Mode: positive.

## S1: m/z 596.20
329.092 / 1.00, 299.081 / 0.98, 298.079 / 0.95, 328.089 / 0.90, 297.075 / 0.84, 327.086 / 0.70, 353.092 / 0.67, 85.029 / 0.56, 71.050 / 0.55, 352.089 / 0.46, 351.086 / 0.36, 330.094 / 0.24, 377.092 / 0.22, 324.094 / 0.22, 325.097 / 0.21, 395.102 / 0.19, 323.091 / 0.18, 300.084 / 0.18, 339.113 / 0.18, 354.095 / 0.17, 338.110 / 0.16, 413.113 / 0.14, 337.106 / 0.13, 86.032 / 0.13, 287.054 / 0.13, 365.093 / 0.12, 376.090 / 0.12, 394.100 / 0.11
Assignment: Low-mass fragments fit 85.029 C4H5O2+, 71.050 C4H7O+. It comes off at 2.0 min.

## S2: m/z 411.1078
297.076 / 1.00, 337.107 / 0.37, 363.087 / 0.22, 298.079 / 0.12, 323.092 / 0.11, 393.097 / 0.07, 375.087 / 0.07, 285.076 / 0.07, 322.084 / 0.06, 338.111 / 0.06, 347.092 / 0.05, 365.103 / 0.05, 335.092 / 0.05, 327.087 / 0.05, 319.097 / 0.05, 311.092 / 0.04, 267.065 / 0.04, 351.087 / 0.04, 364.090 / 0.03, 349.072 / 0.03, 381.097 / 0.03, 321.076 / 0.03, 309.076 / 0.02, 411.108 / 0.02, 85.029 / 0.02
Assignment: Unknown. It comes off at 2.0 min.

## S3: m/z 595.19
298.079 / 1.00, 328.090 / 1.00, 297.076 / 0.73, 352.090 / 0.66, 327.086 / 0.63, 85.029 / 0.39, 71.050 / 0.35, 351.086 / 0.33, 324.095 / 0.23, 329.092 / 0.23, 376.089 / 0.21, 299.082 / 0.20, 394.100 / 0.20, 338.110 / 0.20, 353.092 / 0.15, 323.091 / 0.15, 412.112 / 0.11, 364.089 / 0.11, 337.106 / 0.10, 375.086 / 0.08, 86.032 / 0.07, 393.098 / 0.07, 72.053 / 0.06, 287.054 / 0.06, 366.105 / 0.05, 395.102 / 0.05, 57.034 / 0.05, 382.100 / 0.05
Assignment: Low-mass fragments fit 85.029 C4H5O2+, 71.050 C4H7O+. It comes off at 2.0 min.

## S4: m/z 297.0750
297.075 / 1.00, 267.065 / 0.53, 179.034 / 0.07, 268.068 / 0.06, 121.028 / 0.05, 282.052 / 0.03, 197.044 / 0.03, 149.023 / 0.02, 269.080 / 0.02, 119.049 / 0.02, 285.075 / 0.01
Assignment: Unassigned. It comes off at 2.0 min.

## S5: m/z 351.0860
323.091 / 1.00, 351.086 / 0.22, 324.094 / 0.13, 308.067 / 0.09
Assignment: No annotation. It comes off at 2.0 min.

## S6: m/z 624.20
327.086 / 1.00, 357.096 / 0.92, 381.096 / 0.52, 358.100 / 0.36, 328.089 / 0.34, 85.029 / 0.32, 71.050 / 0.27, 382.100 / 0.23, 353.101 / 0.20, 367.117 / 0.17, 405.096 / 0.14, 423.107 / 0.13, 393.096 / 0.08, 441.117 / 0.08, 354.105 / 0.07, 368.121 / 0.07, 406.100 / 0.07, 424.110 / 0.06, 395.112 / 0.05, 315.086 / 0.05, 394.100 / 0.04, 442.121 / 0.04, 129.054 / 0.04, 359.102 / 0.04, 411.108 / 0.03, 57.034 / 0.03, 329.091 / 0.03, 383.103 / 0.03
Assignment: Ion C29H35O15+, likely [M+H]+ of C29H34O15; structure open. Class: Flavonoids. What was isolated is the M+1 isotope of that ion. Estimated probability 0.91. It comes off at 2.0 min.

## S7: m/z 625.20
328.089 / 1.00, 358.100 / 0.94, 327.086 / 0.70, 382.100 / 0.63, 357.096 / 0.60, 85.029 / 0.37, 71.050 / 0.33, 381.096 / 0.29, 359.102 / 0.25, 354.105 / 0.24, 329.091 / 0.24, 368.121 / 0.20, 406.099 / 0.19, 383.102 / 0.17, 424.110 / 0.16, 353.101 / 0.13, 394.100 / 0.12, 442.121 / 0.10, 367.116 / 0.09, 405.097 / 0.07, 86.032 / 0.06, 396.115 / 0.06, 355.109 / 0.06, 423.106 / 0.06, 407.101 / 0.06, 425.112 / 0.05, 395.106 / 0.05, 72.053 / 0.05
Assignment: Low-mass fragments fit 85.029 C4H5O2+, 71.050 C4H7O+. It comes off at 2.0 min.

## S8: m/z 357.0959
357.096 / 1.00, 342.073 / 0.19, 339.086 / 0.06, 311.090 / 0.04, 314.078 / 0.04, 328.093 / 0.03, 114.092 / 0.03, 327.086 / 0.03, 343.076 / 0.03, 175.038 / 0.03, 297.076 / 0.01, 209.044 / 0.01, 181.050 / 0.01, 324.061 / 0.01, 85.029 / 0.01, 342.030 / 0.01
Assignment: Low-mass fragments fit 114.092 C6H12NO+. It comes off at 2.1 min.

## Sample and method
Organism or sample type: Euphorbiaceae
Acquired on: Q-Exactive Plus
Preparation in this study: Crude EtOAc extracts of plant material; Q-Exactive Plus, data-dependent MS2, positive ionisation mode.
Method: Q-Exactive Plus, ddMS2, positive mode
Material: plant crude extract
Extract: ethyl acetate
Setting: New Caledonia
Study: New Caledonian Euphorbiaceae part1
